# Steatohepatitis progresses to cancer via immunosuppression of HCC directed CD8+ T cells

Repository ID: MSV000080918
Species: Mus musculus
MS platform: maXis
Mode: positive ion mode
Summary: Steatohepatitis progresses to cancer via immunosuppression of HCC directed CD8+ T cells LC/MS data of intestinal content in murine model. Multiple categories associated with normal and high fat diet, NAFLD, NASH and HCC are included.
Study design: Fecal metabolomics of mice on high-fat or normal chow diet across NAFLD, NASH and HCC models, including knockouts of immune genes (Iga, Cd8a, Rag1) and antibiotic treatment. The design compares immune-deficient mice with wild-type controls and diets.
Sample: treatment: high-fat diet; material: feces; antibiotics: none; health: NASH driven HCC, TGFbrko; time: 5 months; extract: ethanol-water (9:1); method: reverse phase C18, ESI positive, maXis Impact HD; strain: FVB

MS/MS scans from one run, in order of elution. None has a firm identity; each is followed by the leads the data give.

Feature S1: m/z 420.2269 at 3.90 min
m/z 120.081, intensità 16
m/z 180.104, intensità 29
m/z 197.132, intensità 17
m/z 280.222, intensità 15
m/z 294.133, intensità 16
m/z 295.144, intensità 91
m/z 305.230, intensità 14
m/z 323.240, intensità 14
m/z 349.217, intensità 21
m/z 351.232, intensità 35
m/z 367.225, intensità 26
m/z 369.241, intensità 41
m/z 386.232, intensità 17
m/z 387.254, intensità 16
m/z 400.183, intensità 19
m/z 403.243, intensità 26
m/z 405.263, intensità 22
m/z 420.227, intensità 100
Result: Ion formula probably C25H30N3O3+.

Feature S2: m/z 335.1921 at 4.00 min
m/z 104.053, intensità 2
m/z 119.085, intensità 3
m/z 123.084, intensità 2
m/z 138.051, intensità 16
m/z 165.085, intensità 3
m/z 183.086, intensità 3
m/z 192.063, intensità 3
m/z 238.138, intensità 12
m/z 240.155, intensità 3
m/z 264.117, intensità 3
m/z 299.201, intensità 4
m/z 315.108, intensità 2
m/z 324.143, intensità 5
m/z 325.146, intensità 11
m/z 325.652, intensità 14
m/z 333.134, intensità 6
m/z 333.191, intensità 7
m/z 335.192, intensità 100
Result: Ion formula probably C16H28N2NaO4+. This scan alone may not settle the call.

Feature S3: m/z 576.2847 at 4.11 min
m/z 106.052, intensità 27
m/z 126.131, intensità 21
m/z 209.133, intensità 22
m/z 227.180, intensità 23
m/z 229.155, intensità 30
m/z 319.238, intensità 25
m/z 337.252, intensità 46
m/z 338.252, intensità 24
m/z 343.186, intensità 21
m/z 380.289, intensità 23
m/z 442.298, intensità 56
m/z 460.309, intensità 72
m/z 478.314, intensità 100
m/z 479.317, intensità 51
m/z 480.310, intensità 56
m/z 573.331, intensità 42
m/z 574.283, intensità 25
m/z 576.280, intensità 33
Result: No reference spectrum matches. Formula: undetermined.

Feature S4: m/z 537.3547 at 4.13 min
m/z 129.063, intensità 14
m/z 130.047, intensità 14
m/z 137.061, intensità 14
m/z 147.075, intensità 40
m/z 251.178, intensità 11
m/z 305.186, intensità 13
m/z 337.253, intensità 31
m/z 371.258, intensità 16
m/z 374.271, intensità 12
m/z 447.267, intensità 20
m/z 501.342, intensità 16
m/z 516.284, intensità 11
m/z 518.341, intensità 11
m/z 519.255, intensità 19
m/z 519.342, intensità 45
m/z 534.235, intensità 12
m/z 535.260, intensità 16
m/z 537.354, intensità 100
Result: Ion formula probably C29H49N2O7+. This scan alone may not settle the call.

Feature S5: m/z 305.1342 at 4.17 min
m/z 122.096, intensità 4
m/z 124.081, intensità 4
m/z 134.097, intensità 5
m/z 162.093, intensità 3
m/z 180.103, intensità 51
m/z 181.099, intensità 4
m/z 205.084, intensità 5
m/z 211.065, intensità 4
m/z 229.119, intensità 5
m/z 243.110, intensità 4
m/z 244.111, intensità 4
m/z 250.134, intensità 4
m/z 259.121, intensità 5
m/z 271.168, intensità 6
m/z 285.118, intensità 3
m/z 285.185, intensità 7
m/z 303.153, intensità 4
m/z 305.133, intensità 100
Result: Ion formula probably C15H22NaO5+. Another ion of the same compound would help confirm this.

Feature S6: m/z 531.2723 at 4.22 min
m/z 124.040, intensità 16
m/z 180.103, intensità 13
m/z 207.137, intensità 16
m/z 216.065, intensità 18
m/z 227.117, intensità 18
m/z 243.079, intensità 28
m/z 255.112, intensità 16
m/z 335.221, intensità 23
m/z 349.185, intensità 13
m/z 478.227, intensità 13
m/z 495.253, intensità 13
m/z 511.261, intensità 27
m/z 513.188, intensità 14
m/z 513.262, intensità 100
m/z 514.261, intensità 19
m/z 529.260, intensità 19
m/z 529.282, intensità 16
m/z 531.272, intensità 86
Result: Ion formula probably C33H39O6+. This scan alone may not settle the call.

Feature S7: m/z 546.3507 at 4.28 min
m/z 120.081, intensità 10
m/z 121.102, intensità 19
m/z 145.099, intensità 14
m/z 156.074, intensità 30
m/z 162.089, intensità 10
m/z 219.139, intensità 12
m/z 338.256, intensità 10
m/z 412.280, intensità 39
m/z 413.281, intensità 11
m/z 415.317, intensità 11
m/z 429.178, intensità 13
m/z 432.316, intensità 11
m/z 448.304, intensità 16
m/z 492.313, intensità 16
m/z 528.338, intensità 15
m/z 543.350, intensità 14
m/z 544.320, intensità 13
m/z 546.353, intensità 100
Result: Ion formula probably C30H48N3O6+. This scan alone may not settle the call.

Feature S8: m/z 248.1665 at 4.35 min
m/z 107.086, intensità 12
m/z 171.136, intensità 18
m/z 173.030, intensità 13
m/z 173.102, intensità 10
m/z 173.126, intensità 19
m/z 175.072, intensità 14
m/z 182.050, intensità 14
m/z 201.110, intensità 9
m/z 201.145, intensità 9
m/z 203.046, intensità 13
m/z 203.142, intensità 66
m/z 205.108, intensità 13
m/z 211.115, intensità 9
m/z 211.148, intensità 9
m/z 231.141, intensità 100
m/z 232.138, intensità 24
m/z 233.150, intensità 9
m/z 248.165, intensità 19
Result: Ion formula probably C12H26NO2S+. This scan alone may not settle the call.

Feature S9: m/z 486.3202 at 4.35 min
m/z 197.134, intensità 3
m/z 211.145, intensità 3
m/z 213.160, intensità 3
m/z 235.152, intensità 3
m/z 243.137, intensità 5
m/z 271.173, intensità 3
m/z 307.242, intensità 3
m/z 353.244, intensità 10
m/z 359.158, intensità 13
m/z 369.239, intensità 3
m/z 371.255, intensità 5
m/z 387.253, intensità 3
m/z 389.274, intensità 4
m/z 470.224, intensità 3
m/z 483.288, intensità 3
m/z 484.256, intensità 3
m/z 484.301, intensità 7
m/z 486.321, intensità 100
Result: Ion formula probably C29H44NO5+. This scan alone may not settle the call.

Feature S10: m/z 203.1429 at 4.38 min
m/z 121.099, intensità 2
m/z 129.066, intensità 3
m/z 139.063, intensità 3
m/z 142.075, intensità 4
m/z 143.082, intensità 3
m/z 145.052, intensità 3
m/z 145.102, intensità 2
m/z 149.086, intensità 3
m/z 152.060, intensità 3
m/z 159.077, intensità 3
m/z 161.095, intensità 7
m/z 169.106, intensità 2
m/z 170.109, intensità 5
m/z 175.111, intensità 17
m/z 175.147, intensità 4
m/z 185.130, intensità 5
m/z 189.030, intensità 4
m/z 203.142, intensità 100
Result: Assigned ions: 175.147 C13H19+, 175.111 C12H15O+, 161.095 C11H13O+. Composition C14H19O+; not identified further.

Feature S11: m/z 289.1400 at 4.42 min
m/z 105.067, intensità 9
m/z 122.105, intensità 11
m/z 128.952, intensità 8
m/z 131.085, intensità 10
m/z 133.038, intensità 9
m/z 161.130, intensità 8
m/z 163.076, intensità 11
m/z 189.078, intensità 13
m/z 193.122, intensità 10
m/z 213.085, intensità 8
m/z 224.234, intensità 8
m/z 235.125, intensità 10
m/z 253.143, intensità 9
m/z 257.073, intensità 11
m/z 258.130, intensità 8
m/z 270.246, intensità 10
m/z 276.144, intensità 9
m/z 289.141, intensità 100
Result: Fragment formulas: 193.122 C12H17O2+, 131.085 C10H11+. Ion formula probably C15H22NaO4+.

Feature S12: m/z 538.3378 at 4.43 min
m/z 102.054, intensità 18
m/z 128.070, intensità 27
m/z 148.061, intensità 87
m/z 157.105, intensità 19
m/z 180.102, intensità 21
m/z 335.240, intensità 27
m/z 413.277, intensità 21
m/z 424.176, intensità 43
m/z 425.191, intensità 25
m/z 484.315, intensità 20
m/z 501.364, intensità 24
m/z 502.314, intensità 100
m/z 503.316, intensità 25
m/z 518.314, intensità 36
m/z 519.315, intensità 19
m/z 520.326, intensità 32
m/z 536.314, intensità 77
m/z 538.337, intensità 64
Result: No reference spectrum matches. Formula: undetermined. Neutral losses: H2O to 520.326. Low-mass fragments fit 102.054 C4H8NO2+.

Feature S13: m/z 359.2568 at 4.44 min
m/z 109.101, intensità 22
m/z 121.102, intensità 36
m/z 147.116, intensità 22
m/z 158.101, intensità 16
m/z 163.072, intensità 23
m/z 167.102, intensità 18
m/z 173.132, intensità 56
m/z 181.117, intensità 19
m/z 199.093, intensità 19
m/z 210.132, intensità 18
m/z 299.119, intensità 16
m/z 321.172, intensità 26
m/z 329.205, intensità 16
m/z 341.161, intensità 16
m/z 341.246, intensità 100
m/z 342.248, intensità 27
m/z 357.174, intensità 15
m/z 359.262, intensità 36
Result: Fragments: 341.246 C23H33O2+, 173.132 C13H17+. Composition C23H35O3+; not identified further. Much of the strong signal is not assigned to this ion.

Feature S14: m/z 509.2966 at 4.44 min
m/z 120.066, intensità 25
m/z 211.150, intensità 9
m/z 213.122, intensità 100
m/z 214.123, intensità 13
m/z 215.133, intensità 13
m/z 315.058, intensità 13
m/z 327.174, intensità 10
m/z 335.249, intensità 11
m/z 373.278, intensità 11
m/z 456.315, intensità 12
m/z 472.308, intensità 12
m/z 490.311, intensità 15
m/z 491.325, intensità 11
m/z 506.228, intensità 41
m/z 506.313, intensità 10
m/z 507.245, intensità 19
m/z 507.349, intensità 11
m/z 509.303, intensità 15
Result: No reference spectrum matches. Formula: undetermined. Low-mass fragments fit 120.066 C4H10NO3+.

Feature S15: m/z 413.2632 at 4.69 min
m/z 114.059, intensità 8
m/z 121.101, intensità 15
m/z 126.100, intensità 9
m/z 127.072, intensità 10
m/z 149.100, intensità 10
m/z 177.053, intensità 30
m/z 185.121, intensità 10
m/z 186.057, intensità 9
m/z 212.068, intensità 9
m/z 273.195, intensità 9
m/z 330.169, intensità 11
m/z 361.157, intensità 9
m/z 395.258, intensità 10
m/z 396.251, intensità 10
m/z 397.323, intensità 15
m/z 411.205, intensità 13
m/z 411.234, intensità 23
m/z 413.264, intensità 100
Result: Ion formula probably C24H38NaO4+. This scan alone may not settle the call.

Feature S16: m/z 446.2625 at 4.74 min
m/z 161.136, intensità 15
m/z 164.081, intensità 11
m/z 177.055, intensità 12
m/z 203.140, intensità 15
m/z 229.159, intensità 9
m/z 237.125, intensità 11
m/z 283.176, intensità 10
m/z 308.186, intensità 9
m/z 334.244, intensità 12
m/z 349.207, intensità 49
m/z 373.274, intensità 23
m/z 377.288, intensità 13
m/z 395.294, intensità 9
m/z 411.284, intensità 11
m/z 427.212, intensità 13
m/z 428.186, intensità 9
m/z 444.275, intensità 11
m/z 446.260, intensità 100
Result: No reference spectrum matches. Formula: undetermined.

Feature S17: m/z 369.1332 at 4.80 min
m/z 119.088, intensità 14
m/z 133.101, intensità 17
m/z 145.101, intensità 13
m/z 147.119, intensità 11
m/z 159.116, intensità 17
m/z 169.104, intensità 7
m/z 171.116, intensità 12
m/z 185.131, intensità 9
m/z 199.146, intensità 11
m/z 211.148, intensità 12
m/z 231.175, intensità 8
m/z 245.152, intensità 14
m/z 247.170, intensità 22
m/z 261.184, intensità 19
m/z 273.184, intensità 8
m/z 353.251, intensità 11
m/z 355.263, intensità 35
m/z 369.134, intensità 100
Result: C16H26NaO6S+; most likely C16H26O6S as [M+Na]+. No structure assigned. Another ion of the same compound would help confirm this.

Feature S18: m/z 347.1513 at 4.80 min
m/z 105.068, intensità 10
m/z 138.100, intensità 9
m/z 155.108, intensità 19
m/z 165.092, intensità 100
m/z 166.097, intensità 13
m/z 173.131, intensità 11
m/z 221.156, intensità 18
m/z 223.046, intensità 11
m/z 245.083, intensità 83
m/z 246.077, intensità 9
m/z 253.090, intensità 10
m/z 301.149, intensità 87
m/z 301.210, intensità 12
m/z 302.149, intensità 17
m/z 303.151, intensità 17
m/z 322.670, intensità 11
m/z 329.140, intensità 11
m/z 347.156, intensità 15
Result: Ion formula probably C16H27O6S+. This scan alone may not settle the call.

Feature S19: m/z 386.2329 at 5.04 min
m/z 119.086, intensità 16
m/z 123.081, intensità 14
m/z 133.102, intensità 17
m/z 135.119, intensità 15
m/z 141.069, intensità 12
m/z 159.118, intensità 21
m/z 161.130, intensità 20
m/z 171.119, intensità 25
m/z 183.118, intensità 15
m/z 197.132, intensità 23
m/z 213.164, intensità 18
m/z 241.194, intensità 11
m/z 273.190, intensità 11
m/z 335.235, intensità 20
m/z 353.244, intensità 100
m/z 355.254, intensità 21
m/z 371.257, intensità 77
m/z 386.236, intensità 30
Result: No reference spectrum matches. Formula: undetermined. Low-mass fragments fit 133.102 C10H13+, 123.081 C8H11O+, 119.086 C9H11+.

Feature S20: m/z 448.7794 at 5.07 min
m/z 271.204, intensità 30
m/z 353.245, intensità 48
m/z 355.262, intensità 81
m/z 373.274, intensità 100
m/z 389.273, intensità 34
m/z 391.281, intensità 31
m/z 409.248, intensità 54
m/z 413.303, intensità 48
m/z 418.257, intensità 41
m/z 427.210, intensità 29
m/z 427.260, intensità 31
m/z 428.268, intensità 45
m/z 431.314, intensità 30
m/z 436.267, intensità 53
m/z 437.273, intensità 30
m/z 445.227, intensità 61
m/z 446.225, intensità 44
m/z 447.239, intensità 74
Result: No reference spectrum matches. Formula: undetermined.

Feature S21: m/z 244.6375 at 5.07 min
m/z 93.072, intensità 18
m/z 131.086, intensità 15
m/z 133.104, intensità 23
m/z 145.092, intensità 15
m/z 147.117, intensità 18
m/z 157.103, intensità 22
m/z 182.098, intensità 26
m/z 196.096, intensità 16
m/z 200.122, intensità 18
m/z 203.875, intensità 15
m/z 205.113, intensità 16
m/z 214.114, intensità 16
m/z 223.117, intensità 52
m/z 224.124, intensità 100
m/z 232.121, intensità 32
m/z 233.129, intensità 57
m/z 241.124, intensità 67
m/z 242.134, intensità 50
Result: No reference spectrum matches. Formula: undetermined.

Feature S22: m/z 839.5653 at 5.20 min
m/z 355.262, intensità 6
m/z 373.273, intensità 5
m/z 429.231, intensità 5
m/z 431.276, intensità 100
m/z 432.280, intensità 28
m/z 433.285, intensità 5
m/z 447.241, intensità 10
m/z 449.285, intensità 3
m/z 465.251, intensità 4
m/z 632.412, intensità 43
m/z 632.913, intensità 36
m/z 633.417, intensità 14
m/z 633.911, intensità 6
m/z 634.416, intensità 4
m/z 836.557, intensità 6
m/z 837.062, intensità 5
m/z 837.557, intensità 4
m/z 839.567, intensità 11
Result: Fragments: 431.276 C24H40NaO5+, 373.273 C24H37O3+. Composition C48H80NaO10+; not identified further.

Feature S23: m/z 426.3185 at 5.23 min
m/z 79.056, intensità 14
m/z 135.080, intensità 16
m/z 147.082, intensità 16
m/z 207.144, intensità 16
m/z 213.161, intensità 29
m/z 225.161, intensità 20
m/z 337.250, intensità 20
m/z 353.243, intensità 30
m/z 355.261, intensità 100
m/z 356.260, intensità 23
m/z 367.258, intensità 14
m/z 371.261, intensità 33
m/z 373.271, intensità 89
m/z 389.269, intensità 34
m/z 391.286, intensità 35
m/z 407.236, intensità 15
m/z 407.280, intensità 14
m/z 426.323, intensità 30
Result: Fragment formulas: 373.271 C24H37O3+, 355.261 C24H35O2+. Ion formula probably C24H44NO5+.

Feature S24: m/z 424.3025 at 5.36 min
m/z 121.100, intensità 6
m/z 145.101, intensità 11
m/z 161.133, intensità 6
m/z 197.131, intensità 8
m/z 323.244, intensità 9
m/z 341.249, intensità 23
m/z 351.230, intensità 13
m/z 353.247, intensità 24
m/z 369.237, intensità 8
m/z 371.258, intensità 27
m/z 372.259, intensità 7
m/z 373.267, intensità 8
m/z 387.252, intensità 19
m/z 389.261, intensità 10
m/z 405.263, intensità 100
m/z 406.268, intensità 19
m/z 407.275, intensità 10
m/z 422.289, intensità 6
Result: Composition C24H42NO5+; not identified further. This scan alone may not settle the call.

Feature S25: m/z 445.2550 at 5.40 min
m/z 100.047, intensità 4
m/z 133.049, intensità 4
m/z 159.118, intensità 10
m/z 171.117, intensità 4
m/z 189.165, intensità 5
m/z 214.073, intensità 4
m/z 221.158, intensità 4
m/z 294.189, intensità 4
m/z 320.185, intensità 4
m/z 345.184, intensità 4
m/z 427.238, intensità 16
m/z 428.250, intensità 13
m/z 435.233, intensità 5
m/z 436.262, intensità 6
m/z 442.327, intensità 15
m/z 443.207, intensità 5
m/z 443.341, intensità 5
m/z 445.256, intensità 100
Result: Fragments: 171.117 C13H15+, 133.049 C5H9O4+. Ion formula probably C24H38NaO6+.
